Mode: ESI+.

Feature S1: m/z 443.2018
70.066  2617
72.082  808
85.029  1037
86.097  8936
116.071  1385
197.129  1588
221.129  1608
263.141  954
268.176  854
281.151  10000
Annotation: Tentative composition C20H31N2O9+. Elutes at 486 s.
Fragment ions: 281.151 C14H21N2O4+; 268.176 C11H26NO6+; 263.141 C14H19N2O3+; 221.129 C12H17N2O2+; 197.129 C10H17N2O2+; 116.071 C5H10NO2+; 86.097 C5H12N+; 85.029 C4H5O2+; 72.082 C4H10N+; 70.066 C4H8N+

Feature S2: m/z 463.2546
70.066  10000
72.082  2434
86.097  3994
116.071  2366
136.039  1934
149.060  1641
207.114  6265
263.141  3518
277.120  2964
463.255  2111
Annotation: Tentative composition C23H35N4O6+. A better scan would help confirm this. Elutes at 487 s.
Fragment ions: 463.255 C23H35N4O6+ precursor; 277.120 C14H17N2O4+; 263.141 C14H19N2O3+; 207.114 C11H15N2O2+; 149.060 C9H9O2+; 136.039 C7H6NO2+; 116.071 C5H10NO2+; 86.097 C5H12N+; 72.082 C4H10N+; 70.066 C4H8N+

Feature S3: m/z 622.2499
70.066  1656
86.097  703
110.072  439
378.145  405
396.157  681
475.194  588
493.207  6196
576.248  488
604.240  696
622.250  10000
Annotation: C29H37N5NaO9+; most likely C29H37N5O9 as [M+Na]+. No structure assigned. This ion alone may not settle the call. Elutes at 487 s.
Fragment ions: 622.250 C29H37N5NaO9+ precursor; 604.240 C29H35N5NaO8+ loss of H2O; 493.207 C24H30N4NaO6+; 396.157 C21H22N3O5+; 378.145 C19H21N3NaO4+; 110.072 C5H8N3+; 86.097 C5H12N+; 70.066 C4H8N+

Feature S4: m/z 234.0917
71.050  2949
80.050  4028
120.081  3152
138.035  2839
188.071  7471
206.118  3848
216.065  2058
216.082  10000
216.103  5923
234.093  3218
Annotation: Precursor loses H2O to 216.082. Low-mass fragments fit 80.050 C5H6N+, 71.050 C4H7O+. Elutes at 487 s.

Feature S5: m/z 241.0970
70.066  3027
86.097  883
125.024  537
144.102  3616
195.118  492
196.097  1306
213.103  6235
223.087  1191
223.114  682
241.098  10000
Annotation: Tentative composition C14H13N2O2+. Elutes at 487 s.
Fragment ions: 241.098 C14H13N2O2+ precursor; 223.087 C14H11N2O+ loss of H2O; 213.103 C13H13N2O+ loss of CO; 70.066 C4H8N+

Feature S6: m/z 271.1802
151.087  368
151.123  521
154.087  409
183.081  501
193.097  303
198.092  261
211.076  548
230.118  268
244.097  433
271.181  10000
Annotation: Likely calcium adduct ion: CaC11H27N4O+. Elutes at 487 s.

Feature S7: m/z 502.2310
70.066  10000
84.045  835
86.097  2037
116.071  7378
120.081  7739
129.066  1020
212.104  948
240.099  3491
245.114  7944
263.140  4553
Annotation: C24H32N5O7+; most likely C24H31N5O7 as [M+H]+. No structure assigned. Elutes at 487 s.
Fragment ions: 263.140 C14H19N2O3+; 245.114 C10H17N2O5+; 240.099 C10H14N3O4+; 212.104 C9H14N3O3+; 129.066 C5H9N2O2+; 120.081 C8H10N+; 116.071 C5H10NO2+; 86.097 C5H12N+; 84.045 C4H6NO+; 70.066 C4H8N+

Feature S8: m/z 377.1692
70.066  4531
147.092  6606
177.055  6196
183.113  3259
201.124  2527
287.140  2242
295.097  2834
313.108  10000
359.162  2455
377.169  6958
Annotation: Precursor loses H2O to 359.162. Low-mass fragments fit 147.092 C9H11N2+, 70.066 C4H8N+. Commonly read as 70.066 (proline immonium), though other structures fit. Elutes at 487 s.

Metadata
Source given for the study: cereal vinegar sediment (food)
Mass spectrometer: Q Exactive HF-X
Preparation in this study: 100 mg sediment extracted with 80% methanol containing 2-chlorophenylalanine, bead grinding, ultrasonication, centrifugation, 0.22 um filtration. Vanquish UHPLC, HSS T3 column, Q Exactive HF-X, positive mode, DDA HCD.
Study design: Untargeted LC-MS/MS profiling of the metabolite composition of cereal vinegar sediment, a precipitate from traditional grain vinegar. Runs are replicate extracts of the same sediment in positive mode; the hepatoprotective mouse study is not part of these runs.
Material: cereal vinegar sediment
Extract: 80% methanol
Method: positive mode, HSS T3, Q Exactive HF-X
Data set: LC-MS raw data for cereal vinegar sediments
